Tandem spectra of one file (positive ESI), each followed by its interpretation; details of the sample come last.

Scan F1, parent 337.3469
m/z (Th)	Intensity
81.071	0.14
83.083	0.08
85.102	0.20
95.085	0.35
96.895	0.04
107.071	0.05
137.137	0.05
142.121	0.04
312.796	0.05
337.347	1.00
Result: Ion formula probably C23H45O+. This scan alone may not settle the call. RT 8.6 min.

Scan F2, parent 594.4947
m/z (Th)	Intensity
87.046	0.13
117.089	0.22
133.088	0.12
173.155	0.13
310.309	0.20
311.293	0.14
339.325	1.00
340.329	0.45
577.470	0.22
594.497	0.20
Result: Ion formula probably C32H68NO8+. This ion alone may not settle the call. RT 8.6 min.

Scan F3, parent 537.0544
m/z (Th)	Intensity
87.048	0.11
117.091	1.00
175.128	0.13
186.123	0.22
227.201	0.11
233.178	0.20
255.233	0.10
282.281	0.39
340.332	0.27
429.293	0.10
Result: No confident match or formula. RT 8.6 min.

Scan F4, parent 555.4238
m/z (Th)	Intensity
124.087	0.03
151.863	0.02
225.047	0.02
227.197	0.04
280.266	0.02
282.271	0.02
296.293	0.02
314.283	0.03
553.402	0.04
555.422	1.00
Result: The ion is C30H60NaO7+. This scan alone may not settle the call. RT 8.6 min.

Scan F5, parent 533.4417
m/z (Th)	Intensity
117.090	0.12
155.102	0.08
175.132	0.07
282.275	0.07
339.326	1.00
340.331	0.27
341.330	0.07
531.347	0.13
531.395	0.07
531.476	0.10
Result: Likely formula C30H60O7 ([M+H]+, ion C30H61O7+). This scan alone may not settle the call. (p = 0.91). RT 8.7 min.
Assigned peaks: 117.090 C6H13O2+; 175.132 C9H19O3+; 339.326 C22H43O2+
Ranked candidates for C30H60O7 [M+H]+: CCCCCCCCCCCCCCCCCCCC(=O)OCCOCCOCCOCCOCCO (in silico): 0.18; something else: 0.82

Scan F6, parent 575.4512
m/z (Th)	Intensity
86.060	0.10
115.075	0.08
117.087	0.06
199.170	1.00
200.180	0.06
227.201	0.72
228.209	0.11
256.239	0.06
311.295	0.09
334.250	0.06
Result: Ion formula probably C32H63O8+. (p = 0.57). RT 8.7 min.
Assigned peaks: 115.075 C6H11O2+; 199.170 C12H23O2+; 227.201 C14H27O2+; 311.295 C20H39O2+
Ranked candidates for C32H62O8 [M+H]+: CCCCCCCCCCCC(=O)OCCOCCOCCOCCOCCOC(=O)CCCCCCCCC: 0.46; something else: 0.54

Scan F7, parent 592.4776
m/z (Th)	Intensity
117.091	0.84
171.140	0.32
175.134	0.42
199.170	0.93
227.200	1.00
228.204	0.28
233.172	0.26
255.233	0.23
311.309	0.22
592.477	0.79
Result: Ion formula probably C32H66NO8+. (p = 0.56). RT 8.7 min.
Assigned peaks: 117.091 C6H13O2+; 175.134 C12H17N+•; 199.170 C12H23O2+; 227.200 C14H27O2+

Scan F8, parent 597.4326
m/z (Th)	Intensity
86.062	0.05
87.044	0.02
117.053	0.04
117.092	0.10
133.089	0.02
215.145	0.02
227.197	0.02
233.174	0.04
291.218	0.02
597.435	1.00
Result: Ion formula probably C32H62NaO8+. This ion alone may not settle the call. RT 8.7 min.

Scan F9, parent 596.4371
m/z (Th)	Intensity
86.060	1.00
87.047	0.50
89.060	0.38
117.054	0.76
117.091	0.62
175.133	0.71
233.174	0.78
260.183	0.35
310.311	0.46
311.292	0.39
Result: Low-mass fragments fit 117.054 C5H9O3+, 89.060 C4H9O2+, 86.060 C4H8NO+. Commonly read as 89.060 (polyethylene glycol unit), though other structures fit. RT 8.7 min.

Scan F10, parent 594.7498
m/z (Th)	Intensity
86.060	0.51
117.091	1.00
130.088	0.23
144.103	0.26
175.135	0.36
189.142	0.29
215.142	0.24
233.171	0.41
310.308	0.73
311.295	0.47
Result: Low-mass fragments fit 117.091 C6H13O2+, 86.060 C4H8NO+. RT 8.7 min.

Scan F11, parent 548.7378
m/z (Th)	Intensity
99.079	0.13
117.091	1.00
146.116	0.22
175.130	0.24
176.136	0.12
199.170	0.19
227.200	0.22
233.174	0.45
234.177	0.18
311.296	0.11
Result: Low-mass fragments fit 117.091 C6H13O2+. RT 8.7 min.

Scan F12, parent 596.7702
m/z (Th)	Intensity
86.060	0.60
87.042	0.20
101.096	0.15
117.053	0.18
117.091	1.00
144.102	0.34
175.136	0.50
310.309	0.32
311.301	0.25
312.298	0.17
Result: Low-mass fragments fit 144.102 C7H14NO2+, 117.091 C6H13O2+, 86.060 C4H8NO+. RT 8.7 min.

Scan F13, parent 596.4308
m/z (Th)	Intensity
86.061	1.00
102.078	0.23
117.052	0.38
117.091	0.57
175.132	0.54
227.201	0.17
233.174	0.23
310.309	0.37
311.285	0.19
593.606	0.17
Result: Ion formula probably C37H58NO5+. (p = 0.52). RT 8.8 min.
Assigned peaks: 86.061 C4H8NO+; 117.091 C6H13O2+; 175.132 C9H19O3+; 227.201 C14H27O2+; 233.174 C12H25O4+; 310.309 C20H40NO+

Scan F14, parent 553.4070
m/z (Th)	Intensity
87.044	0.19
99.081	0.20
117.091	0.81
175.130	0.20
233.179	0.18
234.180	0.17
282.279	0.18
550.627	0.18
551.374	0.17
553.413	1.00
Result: Low-mass fragments fit 87.044 C4H7O2+. RT 8.8 min.

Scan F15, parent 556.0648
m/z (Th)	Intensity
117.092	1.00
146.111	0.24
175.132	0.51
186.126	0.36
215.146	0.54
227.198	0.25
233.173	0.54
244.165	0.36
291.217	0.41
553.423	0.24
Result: Not annotated. RT 8.8 min.

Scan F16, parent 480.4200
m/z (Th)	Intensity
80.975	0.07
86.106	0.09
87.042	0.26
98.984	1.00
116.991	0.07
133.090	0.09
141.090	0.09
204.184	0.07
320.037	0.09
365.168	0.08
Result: Ion formula probably C26H59NO4P+. This scan alone may not settle the call. (p = 0.71). RT 8.8 min.
Assigned peaks: 98.984 H4O4P+
Ranked candidates for C26H55O4P [M+NH4]+: didodecyl ethyl phosphate, CCCCCCCCCCCCOP(=O)(OCC)OCCCCCCCCCCCC: 0.23; something else: 0.77

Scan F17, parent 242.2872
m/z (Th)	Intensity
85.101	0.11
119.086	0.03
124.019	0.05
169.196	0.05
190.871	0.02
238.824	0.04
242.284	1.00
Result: No confident match or formula. RT 8.9 min.

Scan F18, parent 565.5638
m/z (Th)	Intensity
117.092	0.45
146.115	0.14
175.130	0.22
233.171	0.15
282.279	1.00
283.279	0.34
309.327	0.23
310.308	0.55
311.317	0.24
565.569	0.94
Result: Ion formula probably C36H73N2O2+. This scan alone may not settle the call. RT 8.9 min.

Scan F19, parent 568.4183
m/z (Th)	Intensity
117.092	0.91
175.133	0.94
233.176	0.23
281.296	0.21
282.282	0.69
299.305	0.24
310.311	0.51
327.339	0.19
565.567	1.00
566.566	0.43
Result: Ion formula probably C32H58NO7+. This scan alone may not settle the call. RT 8.9 min.

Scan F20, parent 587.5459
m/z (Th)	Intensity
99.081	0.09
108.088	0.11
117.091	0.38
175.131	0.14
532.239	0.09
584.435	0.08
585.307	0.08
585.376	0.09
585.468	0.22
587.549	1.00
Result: Ion formula probably C36H72N2NaO2+. This ion alone may not settle the call. RT 9.0 min.

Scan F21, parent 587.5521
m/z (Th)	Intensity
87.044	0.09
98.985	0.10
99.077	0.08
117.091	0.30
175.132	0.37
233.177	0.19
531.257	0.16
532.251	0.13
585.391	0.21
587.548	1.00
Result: Ion formula probably C36H72N2NaO2+. This ion alone may not settle the call. RT 9.1 min.

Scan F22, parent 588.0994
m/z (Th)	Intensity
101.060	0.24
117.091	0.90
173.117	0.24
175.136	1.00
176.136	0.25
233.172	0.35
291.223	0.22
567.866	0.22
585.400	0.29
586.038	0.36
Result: Low-mass fragments fit 173.117 C9H17O3+. RT 9.1 min.

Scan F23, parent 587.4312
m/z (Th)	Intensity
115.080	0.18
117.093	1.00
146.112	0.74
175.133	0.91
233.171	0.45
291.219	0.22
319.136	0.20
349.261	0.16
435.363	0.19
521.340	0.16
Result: Ion formula probably C36H59O6+. This scan alone may not settle the call. RT 9.1 min.

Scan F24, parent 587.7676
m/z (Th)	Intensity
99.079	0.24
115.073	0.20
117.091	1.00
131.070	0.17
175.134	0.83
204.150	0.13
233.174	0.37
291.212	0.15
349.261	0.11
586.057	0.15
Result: No annotation. RT 9.1 min.

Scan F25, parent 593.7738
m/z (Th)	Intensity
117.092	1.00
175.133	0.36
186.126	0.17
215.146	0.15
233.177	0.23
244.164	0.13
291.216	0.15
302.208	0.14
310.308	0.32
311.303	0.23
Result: Low-mass fragments fit 117.092 C6H13O2+. RT 9.1 min.

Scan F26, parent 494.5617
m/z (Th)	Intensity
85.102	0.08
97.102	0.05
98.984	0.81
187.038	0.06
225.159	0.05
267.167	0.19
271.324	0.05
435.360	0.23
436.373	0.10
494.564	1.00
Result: Low-mass fragments fit 85.102 C6H13+. RT 9.1 min.

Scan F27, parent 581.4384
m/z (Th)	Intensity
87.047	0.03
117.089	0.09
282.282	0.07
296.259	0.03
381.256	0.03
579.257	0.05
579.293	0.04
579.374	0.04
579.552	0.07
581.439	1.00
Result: Ion formula probably C32H62NaO7+. This scan alone may not settle the call. RT 9.2 min.

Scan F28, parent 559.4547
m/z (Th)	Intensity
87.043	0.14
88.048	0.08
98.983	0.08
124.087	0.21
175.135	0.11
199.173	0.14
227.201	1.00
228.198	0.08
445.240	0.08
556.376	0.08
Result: Ion formula probably C32H63O7+. (p = 0.62). RT 9.2 min.
Assigned peaks: 87.043 C4H7O2+; 227.201 C14H27O2+
Ranked candidates for C32H62O7 [M+H]+: CCCCCCCCCCCC(=O)OCCOCCOCCOCCOC(=O)CCCCCCCCCCC: 0.15; something else: 0.85

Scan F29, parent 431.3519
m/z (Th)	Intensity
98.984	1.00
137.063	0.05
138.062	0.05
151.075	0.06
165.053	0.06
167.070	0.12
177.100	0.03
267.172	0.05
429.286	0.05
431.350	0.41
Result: Ion formula probably C28H47O3+. This scan alone may not settle the call. Much of the strong signal is not assigned to this ion. RT 9.2 min.

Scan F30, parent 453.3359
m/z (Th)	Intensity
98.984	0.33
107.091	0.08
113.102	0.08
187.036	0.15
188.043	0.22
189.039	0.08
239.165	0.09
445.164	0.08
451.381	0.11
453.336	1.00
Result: The ion is C30H45O3+. This scan alone may not settle the call. RT 9.2 min.

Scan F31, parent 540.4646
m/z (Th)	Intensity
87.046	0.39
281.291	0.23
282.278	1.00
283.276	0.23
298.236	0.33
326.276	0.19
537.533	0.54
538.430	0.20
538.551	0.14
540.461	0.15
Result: The ion is C32H62NO5+. This scan alone may not settle the call. Much of the strong signal is not assigned to this ion. RT 9.3 min.

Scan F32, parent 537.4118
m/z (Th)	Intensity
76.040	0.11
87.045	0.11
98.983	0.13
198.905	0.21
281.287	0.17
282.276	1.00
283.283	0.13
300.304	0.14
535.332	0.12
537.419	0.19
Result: Ion formula probably C30H58NaO6+. This ion alone may not settle the call. Much of the strong signal is not assigned to this ion. RT 9.3 min.

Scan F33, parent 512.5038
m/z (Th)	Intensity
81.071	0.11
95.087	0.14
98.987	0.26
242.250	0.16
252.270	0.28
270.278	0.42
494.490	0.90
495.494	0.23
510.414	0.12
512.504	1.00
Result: Likely formula C32H65NO3 ([M+H]+, ion C32H66NO3+). Class: Sphingolipids. (p = 0.85). RT 9.3 min.
Assigned peaks: 81.071 C6H9+; 270.278 C17H36NO+; 494.490 C32H64NO2+ (loss of H2O); 512.504 precursor

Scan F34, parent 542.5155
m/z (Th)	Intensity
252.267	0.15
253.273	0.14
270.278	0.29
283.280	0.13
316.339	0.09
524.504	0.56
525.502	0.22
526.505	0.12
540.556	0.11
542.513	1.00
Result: Ion formula probably C33H68NO4+. RT 9.4 min.

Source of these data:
Source: Homo sapiens
Mass spectrometer: maXis
Study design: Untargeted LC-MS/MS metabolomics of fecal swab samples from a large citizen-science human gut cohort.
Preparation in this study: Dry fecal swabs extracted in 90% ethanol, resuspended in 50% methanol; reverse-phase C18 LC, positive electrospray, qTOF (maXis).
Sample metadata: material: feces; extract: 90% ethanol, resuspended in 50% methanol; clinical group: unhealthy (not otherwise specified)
Dataset: AmericanGut3K dataset
Tags: Fecal
